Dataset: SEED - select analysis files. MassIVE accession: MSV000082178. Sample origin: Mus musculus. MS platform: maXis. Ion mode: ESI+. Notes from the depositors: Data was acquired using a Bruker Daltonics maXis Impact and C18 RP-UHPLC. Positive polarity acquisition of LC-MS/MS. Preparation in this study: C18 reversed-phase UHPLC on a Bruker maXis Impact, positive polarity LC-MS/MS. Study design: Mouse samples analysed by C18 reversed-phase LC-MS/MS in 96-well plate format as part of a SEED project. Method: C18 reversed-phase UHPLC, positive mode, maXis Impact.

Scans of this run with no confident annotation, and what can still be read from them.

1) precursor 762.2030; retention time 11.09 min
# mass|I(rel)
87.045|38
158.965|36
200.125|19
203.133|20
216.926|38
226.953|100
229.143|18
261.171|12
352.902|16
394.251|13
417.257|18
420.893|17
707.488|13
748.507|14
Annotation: Fragments with one fitting formula: 87.045 C4H7O2+. No formula scored well. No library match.

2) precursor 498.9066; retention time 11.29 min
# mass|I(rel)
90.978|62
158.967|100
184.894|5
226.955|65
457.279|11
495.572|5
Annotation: Probably not a sample metabolite as such: salt cluster ion, C7H3O10F6Na6+.

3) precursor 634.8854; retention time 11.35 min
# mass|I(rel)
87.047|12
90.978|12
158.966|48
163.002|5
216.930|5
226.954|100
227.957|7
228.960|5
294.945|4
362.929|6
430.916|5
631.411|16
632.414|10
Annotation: Likely inorganic or metal-containing ion.

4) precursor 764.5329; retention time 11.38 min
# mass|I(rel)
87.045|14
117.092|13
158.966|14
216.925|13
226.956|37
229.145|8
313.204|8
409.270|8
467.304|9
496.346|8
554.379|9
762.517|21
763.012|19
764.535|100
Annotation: Fragments with one fitting formula: 87.045 C4H7O2+. No formula scored well. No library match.

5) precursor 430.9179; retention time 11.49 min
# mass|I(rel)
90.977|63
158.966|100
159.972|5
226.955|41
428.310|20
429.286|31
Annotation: Probably not a sample metabolite as such: salt cluster ion, C6H6O12Na7+.

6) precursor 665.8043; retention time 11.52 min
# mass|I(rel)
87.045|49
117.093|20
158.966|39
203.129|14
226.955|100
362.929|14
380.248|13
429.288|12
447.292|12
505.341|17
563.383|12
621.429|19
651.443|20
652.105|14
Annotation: Likely inorganic or metal-containing ion. This scan alone may not settle the call.

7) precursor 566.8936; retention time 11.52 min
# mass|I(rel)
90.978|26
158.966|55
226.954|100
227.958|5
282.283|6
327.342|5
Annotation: Likely inorganic or metal-containing ion.

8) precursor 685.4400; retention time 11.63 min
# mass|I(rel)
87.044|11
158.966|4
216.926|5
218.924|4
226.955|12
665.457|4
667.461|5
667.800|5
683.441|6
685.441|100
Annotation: Ion formula C42H63NaO4P+; adduct and structure open. This ion alone may not settle the call.

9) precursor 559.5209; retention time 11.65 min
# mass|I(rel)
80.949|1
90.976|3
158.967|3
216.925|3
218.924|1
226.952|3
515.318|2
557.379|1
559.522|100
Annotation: Ion formula C34H68N2NaO2+; adduct and structure open. This ion alone may not settle the call.

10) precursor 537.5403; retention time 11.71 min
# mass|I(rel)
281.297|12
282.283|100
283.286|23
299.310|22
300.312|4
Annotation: Tentatively N-[2-(hexadecanoylamino)ethyl]hexadecanamide, CCCCCCCCCCCCCCCC(=O)NCCNC(=O)CCCCCCCCCCCCCCC or a related isomer (C34H68N2O2, [M+H]+).
Possible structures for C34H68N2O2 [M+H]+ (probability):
- N-[2-(hexadecanoylamino)ethyl]hexadecanamide, CCCCCCCCCCCCCCCC(=O)NCCNC(=O)CCCCCCCCCCCCCCC, p=0.68
- none of these, p=0.32
Peaks:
- m/z 281.297 C18H37N2+
- m/z 282.283 C18H36NO+

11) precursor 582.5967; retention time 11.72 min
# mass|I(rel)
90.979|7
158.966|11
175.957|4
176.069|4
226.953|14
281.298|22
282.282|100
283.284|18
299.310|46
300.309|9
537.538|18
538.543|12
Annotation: [M+NH4]+ of C36H72N2O2; probably N-[2-(hexadecanoylamino)ethyl]octadecanamide, CCCCCCCCCCCCCCCCCC(=O)NCCNC(=O)CCCCCCCCCCCCCCC or a near isomer.
Possible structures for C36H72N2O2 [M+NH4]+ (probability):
- N-[2-(hexadecanoylamino)ethyl]octadecanamide, CCCCCCCCCCCCCCCCCC(=O)NCCNC(=O)CCCCCCCCCCCCCCC, p=0.72
- none of these, p=0.28
Peaks:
- m/z 281.298 C18H37N2+
- m/z 282.282 C18H36NO+
- m/z 537.538 C34H69N2O2+

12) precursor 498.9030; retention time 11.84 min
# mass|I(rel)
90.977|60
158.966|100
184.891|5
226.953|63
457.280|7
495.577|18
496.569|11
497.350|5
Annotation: Probably not a sample metabolite as such: salt cluster ion, C7H3O10F6Na6+.

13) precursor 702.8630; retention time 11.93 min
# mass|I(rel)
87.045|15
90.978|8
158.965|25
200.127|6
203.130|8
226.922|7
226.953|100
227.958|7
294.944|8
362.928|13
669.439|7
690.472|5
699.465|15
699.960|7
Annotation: Probably not a sample metabolite as such: salt cluster ion, C10O10F15Na6+.

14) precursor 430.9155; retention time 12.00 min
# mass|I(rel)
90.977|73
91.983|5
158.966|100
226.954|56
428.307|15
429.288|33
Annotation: Probably not a sample metabolite as such: salt cluster ion, C6H6O12Na7+.

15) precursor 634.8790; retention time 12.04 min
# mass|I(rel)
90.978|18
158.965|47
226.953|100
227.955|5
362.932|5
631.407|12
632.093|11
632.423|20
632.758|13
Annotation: Likely inorganic or metal-containing ion.

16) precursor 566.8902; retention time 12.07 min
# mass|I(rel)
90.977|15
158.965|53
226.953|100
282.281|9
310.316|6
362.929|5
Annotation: Likely inorganic or metal-containing ion.

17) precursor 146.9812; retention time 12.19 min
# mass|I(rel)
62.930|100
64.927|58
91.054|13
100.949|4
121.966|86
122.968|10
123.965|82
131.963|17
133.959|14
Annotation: Likely inorganic or metal-containing ion.

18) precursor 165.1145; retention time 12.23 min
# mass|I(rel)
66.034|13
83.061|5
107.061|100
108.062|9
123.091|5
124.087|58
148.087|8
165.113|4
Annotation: Best ion formula, uncertain: C8H13N4+. This scan alone may not settle the call.
Peaks:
- m/z 66.034 C4H4N+
- m/z 83.061 C4H7N2+
- m/z 107.061 C6H7N2+
- m/z 123.091 C7H11N2+
- m/z 124.087 C6H10N3+
- m/z 148.087 C8H10N3+
- m/z 165.113 precursor

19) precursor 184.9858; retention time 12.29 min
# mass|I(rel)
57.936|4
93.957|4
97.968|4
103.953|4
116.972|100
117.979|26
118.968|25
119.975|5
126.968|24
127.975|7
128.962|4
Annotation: Likely inorganic or metal-containing ion.

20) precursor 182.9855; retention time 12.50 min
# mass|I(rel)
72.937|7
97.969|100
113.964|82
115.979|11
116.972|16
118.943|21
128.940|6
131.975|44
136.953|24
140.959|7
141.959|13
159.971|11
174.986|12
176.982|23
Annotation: Likely inorganic or metal-containing ion.

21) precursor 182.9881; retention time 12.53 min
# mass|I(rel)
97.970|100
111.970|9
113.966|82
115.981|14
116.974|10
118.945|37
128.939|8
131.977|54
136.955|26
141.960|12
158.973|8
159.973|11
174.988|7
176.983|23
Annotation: Likely inorganic or metal-containing ion.
